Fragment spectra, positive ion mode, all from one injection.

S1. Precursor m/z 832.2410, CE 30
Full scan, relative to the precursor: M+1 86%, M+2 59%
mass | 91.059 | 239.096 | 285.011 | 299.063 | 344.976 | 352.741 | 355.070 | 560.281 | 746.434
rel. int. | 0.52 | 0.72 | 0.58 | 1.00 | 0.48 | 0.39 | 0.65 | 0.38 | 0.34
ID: Likely siloxane background ion. Elutes at 45.3 min.

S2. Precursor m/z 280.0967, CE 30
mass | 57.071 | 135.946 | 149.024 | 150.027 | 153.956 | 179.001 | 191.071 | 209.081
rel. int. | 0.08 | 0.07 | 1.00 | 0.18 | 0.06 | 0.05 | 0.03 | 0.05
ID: Ranked ion formulas (unconfirmed): C17H14NO3+, score 0.80. The first would be C17H13NO3 as [M+H]+. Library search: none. The spectrum may be mixed. Elutes at 45.5 min.

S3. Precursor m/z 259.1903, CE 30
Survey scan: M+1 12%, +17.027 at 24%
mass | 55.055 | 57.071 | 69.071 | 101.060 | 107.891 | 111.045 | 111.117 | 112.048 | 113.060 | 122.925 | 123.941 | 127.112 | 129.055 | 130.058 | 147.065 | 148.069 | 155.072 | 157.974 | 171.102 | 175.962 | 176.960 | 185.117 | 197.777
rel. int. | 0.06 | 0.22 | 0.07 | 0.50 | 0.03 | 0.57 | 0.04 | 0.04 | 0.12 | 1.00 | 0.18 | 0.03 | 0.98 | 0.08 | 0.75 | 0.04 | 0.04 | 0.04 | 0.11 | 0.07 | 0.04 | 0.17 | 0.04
ann | C4H7+ | C4H9+ | C5H9+ | C5H9O2+ | - | C6H7O2+ | C8H15+ | - | C6H9O2+ | - | - | - | C6H9O3+ | - | C6H11O4+ | - | - | - | C9H15O3+ | - | - | C10H17O3+ | -
ID: Ion formula C14H27O4+; adduct and structure open. Class: Fatty Acyls. Elutes at 45.4 min.

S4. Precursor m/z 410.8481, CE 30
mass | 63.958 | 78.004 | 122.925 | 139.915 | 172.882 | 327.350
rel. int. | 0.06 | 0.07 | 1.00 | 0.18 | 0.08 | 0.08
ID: Likely inorganic or metal-containing ion. Elutes at 45.8 min.

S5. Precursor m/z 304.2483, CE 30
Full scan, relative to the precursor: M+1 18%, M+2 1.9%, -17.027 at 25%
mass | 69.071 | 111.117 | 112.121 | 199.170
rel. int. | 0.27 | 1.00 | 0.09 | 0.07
ann | C5H9+ | C8H15+ | - | C12H23O2+
ID: [M+NH4]+ of C16H30O4, probably 2,2,4-Trimethyl-1,3-pentadienol diisobutyrate, CC(C)C(=O)OCC(C)(C)C(OC(=O)C(C)C)C(C)C. Elutes at 45.4 min.
Chance of each structure for C16H30O4 [M+NH4]+: 2,2,4-Trimethyl-1,3-pentadienol diisobutyrate, CC(C)C(=O)OCC(C)(C)C(OC(=O)C(C)C)C(C)C, p=0.87; (3-butanoyloxy-2,2,4-trimethylpentyl) butanoate, CCCC(=O)OCC(C)(C)C(OC(=O)CCC)C(C)C, p=0.04; other, p=0.09

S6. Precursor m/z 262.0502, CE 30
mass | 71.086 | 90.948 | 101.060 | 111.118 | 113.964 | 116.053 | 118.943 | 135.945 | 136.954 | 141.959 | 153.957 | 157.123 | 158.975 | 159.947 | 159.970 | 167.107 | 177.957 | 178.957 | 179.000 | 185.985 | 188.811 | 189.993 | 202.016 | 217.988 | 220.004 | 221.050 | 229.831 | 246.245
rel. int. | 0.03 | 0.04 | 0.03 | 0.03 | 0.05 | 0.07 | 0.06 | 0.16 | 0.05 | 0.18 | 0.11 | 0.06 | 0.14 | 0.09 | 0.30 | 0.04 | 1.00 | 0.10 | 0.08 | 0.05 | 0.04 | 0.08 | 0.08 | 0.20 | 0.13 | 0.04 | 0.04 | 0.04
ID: Likely iron adduct ion: FeC9H18O5+. Elutes at 45.4 min.

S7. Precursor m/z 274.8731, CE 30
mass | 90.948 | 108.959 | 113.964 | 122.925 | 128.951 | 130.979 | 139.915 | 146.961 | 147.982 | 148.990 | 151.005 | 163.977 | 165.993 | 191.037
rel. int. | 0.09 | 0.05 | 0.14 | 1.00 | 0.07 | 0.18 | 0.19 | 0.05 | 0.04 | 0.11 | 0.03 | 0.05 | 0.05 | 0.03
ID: Likely inorganic or metal-containing ion. Elutes at 45.5 min.

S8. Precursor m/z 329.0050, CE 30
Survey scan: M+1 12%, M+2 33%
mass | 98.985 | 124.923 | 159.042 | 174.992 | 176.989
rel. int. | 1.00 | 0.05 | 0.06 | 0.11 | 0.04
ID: Ranked ion formulas (unconfirmed): C6H11N4O8P2+, score 0.16. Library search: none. Elutes at 45.7 min.

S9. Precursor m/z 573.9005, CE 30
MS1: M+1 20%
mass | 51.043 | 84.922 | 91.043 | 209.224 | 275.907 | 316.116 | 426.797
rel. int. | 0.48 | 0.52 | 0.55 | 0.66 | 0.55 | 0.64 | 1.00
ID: Likely inorganic or metal-containing ion. A better scan would help confirm this. Elutes at 45.8 min.

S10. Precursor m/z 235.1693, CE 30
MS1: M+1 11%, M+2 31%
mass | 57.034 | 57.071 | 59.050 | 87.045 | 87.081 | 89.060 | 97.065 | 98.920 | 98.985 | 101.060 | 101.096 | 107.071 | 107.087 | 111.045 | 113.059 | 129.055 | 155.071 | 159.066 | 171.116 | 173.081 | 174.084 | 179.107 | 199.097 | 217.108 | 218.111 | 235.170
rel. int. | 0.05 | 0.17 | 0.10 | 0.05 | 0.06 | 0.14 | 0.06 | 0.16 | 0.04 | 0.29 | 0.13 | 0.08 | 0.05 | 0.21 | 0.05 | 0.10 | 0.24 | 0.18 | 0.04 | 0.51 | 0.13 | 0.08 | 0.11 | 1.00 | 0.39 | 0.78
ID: Ion formula C15H23O2+; adduct and structure open. Another ion of the same compound would help confirm this. Some main peaks are unassigned, so the spectrum may be mixed. Elutes at 45.5 min.

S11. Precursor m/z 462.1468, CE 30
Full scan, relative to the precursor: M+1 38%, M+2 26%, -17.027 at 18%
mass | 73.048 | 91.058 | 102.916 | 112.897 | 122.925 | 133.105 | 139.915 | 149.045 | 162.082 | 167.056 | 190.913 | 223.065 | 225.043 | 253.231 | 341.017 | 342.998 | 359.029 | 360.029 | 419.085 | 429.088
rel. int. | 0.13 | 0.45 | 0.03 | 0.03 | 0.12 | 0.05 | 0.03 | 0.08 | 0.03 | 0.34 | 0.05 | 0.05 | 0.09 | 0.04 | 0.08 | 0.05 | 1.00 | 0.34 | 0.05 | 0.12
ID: Likely siloxane background ion. Elutes at 45.4 min.

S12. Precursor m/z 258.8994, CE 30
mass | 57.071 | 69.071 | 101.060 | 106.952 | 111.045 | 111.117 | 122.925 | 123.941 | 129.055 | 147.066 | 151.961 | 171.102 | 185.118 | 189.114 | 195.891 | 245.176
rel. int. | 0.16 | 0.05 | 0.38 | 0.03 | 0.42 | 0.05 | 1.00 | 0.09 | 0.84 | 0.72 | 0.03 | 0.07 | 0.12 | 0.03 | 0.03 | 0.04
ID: No confident formula. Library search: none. The spectrum may be mixed. Elutes at 45.5 min.

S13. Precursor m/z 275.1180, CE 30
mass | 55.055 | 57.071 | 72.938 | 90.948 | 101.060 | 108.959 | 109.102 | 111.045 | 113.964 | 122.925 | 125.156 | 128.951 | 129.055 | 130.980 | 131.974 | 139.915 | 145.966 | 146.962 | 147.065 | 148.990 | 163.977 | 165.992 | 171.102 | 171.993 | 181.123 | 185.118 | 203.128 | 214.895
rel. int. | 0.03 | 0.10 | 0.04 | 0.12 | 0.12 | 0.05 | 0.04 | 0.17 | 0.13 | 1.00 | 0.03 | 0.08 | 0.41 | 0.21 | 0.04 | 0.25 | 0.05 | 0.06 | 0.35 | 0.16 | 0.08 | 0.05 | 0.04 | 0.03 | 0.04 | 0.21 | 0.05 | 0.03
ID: Likely iron adduct ion: FeC12H24N2Na+. The spectrum may be mixed. Elutes at 45.4 min.

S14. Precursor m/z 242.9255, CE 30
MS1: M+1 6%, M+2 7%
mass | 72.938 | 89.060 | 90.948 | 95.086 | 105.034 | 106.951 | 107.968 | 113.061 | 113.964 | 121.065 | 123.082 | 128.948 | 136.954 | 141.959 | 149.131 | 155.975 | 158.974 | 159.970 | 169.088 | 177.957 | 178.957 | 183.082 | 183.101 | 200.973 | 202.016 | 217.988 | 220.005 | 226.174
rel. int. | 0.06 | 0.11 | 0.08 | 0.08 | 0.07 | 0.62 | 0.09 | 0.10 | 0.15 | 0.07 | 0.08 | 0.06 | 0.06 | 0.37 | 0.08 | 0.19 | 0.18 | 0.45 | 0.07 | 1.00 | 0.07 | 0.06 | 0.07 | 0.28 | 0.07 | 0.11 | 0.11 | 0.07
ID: Likely inorganic or metal-containing ion. Elutes at 45.5 min.

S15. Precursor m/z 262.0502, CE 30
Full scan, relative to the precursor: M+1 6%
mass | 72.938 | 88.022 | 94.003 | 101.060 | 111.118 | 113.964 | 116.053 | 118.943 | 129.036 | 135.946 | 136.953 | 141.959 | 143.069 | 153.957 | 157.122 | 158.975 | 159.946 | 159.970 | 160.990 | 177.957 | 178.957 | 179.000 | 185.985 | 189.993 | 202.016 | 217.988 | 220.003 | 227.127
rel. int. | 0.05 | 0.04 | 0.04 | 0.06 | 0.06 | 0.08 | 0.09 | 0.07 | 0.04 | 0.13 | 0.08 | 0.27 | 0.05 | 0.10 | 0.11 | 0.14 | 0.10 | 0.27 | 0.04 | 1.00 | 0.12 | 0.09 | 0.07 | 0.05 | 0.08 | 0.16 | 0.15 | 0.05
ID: Likely iron adduct ion: FeC9H18O5+. Elutes at 45.7 min.

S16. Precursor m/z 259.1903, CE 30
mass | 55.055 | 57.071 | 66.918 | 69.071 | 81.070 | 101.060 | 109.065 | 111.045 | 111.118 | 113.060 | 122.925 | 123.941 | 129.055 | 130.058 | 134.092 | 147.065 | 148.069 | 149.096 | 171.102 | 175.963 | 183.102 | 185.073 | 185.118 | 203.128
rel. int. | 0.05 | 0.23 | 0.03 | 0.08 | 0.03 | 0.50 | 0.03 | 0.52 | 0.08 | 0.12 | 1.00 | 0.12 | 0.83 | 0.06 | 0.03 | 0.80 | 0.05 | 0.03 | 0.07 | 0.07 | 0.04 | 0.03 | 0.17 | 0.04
ann | C4H7+ | C4H9+ | - | C5H9+ | - | C5H9O2+ | - | C6H7O2+ | C8H15+ | C6H9O2+ | - | - | C6H9O3+ | - | - | C6H11O4+ | - | - | C9H15O3+ | - | - | - | C10H17O3+ | C10H19O4+
ID: Ion formula C14H27O4+; adduct and structure open. The spectrum may be mixed. Elutes at 45.7 min.

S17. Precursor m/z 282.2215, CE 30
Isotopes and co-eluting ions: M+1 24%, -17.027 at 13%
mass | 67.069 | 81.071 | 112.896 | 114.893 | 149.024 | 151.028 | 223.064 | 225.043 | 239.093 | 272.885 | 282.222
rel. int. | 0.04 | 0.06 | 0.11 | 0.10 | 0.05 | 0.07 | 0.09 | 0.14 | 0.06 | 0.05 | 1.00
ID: Likely siloxane background ion. Elutes at 45.3 min.

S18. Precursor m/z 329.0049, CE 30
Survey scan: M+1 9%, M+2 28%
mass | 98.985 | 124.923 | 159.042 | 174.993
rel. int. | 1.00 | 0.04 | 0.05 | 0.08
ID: Ranked ion formulas (unconfirmed): C6H11N4O8P2+, score 0.27. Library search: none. Elutes at 45.4 min.

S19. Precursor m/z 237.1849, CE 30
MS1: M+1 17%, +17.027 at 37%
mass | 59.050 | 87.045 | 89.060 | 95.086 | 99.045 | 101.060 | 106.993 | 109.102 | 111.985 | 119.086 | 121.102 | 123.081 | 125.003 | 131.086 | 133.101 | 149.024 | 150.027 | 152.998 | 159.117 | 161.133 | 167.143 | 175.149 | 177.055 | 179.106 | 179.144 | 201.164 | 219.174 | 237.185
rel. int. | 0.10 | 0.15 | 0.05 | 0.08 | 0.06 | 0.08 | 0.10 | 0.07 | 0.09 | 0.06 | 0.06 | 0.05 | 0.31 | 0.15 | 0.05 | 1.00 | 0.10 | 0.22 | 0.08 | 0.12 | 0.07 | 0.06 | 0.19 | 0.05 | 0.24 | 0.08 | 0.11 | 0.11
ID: C15H25O2+; most likely C15H24O2 as [M+H]+. No structure assigned. Some main peaks are unassigned, so the spectrum may be mixed. Elutes at 45.4 min.

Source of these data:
Organism listed for the study: Reticulitermes speratus
Acquired on: Q Exactive
Sample metadata: organism: Reticulitermes speratus; isolate: KF_MT548; tissue: King food
Repository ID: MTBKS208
